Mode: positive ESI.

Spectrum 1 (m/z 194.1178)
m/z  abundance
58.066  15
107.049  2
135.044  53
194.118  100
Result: Ion C11H16NO2+, likely [M]+ of C11H16NO2; structure open. Observed at 0.1 min.
Structure candidates for C11H16NO2 [M]+, most likely first: (4-carboxyphenyl)methyl-trimethylazanium, C[N+](C)(C)Cc1ccc(C(=O)O)cc1 (51%); (3-carboxyphenyl)methyl-trimethylazanium, C[N+](C)(C)Cc1cccc(C(=O)O)c1 (6%); not listed (43%)
Peak assignments: 194.118 C11H16NO2+ precursor; 135.044 C8H7O2+ (C3H9N lost); 58.066 C3H8N+

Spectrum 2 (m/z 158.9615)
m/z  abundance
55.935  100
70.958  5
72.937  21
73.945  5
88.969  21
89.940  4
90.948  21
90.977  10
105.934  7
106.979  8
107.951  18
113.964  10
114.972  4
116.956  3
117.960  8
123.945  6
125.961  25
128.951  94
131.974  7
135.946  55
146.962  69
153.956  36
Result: Likely inorganic or metal-containing ion. Observed at 0.1 min.

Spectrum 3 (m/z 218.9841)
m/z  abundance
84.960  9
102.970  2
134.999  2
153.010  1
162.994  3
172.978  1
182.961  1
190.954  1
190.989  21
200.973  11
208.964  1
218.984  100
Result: Likely calcium adduct ion: CaC8H5NO4+. Observed at 0.2 min.

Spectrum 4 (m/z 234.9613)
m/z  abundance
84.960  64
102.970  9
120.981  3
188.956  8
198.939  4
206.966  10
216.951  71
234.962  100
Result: Likely inorganic or metal-containing ion. Observed at 0.2 min.

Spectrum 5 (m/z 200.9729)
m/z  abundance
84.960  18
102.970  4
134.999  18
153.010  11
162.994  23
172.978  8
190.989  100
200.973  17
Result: Likely calcium adduct ion: CaC8H3NO3+. Observed at 0.2 min.

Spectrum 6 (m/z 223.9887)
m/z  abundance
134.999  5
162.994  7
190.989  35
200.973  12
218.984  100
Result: Likely metal adduct ion. Observed at 0.2 min.

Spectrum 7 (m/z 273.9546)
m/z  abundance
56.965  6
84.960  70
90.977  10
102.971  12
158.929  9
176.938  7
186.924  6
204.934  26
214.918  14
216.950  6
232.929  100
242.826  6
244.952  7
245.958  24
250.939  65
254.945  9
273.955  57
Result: Likely inorganic or metal-containing ion. Observed at 0.2 min.

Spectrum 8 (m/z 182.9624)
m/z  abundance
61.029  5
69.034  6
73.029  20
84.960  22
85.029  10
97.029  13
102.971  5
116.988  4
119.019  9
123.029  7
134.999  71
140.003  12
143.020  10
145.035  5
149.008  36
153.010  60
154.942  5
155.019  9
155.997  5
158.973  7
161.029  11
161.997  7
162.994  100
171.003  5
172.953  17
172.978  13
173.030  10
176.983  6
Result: No confident formula. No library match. Observed at 0.2 min.

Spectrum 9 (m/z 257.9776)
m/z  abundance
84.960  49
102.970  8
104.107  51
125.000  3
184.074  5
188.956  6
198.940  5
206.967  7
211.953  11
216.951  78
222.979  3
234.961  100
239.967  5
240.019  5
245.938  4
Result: Likely inorganic or metal-containing ion. Observed at 0.2 min.

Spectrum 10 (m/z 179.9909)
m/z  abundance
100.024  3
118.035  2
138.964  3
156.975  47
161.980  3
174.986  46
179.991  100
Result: Likely inorganic or metal-containing ion. Observed at 0.2 min.

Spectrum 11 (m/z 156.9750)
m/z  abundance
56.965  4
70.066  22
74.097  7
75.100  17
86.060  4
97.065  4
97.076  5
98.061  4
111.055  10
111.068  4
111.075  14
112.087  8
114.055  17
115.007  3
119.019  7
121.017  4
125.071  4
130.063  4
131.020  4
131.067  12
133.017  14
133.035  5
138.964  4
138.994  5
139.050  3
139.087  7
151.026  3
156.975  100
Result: Losses from the precursor: H2O to 138.964. No confident formula. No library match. Observed at 0.3 min.

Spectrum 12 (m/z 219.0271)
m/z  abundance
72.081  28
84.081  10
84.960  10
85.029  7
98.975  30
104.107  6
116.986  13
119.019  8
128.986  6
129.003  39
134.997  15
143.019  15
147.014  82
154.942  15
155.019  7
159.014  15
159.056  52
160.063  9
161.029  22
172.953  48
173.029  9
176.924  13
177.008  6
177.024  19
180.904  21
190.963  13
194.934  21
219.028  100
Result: By mass alone: 85.029 C4H5O2+. No confident formula. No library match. Observed at 0.3 min.

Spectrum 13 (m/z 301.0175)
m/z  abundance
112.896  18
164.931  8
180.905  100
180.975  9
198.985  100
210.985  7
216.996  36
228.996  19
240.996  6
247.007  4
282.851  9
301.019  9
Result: Likely inorganic or metal-containing ion. Observed at 0.3 min.

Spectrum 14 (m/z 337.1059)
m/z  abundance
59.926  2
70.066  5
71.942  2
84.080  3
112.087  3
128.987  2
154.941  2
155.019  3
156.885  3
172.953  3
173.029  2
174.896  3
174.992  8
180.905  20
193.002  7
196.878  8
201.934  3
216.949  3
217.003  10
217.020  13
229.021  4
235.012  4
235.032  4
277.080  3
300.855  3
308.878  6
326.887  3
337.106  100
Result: By mass alone: 112.087 C5H10N3+, 84.080 C5H10N+, 70.066 C4H8N+. Often a marker: 70.066 (proline immonium); isomers are possible. No confident formula. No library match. Observed at 0.3 min.

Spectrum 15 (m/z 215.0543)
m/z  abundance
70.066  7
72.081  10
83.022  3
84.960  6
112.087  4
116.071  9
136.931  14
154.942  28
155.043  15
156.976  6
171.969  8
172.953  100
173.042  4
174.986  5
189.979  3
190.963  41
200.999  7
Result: No confident formula. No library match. Observed at 0.3 min.

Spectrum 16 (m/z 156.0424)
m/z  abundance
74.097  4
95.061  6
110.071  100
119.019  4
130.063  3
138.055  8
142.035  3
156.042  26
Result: Ion formula probably C3H11NO4P+. The call may need more than this one scan. Some main peaks are unassigned, so the spectrum may be mixed. Observed at 0.3 min.

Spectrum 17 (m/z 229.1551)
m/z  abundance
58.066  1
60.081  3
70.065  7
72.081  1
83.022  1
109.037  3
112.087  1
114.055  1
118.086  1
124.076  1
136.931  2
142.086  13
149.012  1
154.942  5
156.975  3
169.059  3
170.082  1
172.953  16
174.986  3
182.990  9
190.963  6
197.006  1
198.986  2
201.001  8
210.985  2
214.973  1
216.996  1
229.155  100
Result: Ion formula probably C11H21N2O3+. The call may need more than this one scan. Observed at 0.3 min.

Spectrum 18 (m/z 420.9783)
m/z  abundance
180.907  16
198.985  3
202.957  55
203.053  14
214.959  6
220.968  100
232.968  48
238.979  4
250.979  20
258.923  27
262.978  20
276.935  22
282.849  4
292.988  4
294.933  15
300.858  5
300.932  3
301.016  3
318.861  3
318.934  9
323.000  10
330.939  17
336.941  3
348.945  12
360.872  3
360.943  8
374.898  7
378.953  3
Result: Likely inorganic or metal-containing ion. Observed at 0.3 min.

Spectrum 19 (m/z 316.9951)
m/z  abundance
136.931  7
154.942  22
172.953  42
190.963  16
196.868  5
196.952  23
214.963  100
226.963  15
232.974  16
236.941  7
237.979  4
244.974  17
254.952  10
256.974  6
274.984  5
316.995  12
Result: Likely inorganic or metal-containing ion. Observed at 0.3 min.

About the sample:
Species: Homo sapiens
MS platform: Q Exactive
Run details: method: C18 reverse phase, positive ESI, Q Exactive; extract: methanol-water (4:1); treatment: bacteriophage therapy with antibiotics; time: day 11; material: saliva swab; clinical group: Staphylococcus aureus device infection
Project: Bacteriophage
Tags: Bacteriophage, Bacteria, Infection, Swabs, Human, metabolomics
